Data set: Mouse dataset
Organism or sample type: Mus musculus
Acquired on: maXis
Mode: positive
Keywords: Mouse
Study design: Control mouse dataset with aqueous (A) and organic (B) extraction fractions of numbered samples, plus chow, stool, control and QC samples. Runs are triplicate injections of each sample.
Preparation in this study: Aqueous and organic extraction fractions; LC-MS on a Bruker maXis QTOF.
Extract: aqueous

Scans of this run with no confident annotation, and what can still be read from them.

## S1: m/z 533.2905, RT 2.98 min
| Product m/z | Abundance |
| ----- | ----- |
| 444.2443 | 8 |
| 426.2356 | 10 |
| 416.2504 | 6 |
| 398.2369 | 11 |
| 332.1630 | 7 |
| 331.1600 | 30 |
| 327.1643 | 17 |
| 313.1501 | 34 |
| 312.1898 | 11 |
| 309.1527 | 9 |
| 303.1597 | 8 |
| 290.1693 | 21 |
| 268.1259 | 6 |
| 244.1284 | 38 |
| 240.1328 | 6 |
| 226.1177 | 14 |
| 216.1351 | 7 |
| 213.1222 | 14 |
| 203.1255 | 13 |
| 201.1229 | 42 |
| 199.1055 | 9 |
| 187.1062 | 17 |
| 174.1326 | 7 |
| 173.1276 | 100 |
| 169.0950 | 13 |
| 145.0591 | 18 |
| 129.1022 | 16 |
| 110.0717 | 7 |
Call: Ion C22H41N6O9+, likely [M+H]+ of C22H40N6O9; structure open. A better scan would help confirm this. Confidence 0.70.
Peak assignments: 444.2443 = C19H34N5O7+ (loss of C3H7NO2); 426.2356 = C19H32N5O6+; 416.2504 = C18H34N5O6+; 303.1597 = C7H23N6O7+; 290.1693 = C12H24N3O5+; 268.1259 = C7H18N5O6+; 244.1284 = C10H18N3O4+; 240.1328 = C11H18N3O3+; 226.1177 = C10H16N3O3+; 216.1351 = C9H18N3O3+; 213.1222 = C10H17N2O3+; 201.1229 = C9H17N2O3+; 173.1276 = C8H17N2O2+; 110.0717 = C5H8N3+

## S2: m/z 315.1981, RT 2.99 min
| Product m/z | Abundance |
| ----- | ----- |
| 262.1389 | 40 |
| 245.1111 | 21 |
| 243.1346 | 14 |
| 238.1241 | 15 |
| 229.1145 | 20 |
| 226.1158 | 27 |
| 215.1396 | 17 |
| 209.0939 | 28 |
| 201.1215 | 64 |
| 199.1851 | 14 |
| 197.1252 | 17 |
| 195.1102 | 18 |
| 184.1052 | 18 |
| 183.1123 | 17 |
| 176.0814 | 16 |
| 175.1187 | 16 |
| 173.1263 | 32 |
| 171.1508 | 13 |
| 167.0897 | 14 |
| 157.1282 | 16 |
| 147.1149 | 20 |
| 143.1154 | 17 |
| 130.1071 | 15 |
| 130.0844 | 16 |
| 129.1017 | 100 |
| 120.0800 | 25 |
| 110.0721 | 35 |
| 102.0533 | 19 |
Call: By mass alone: 171.1508 C9H19N2O+, 102.0533 C4H8NO2+.

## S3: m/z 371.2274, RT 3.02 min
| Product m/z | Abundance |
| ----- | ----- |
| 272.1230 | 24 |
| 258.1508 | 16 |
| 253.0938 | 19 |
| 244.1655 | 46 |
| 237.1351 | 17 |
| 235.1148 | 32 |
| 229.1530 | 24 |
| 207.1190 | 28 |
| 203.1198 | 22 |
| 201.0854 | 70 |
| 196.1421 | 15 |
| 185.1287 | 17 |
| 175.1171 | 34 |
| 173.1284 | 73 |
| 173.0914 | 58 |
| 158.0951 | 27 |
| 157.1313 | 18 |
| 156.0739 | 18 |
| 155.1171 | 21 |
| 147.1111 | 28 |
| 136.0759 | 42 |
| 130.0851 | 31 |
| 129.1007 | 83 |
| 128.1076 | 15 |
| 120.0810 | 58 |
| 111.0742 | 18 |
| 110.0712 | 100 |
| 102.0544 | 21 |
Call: Candidate ion formulas, none certain: C17H31N4O5+, score 0.09. By mass alone: 147.1111 C6H15N2O2+, 102.0544 C4H8NO2+.
